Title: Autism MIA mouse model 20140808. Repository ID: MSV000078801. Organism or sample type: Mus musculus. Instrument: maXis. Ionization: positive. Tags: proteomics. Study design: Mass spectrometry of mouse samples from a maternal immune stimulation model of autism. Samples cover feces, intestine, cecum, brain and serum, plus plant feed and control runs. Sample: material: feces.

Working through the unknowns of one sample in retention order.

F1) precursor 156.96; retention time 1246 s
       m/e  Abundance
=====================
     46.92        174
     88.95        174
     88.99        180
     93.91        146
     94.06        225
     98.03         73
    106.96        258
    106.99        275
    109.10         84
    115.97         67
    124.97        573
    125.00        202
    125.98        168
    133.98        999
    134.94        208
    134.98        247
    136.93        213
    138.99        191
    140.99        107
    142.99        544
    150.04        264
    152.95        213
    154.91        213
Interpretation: Likely inorganic or metal-containing ion. (p = 0.65)

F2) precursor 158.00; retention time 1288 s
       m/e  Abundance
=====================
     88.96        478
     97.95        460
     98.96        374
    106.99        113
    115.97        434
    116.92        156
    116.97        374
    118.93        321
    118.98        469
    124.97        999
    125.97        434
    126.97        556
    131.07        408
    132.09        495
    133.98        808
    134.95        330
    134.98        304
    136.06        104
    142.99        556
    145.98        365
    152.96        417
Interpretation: Likely inorganic or metal-containing ion. (p = 0.65)

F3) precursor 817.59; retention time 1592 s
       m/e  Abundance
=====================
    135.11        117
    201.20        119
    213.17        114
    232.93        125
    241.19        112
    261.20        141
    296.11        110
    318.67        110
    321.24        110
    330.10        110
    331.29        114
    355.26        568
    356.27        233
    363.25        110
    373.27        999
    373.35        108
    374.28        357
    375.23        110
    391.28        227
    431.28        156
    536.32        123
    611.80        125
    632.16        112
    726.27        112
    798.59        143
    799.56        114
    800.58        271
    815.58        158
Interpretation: Ion formula probably C48H81O10+. (p = 0.57)
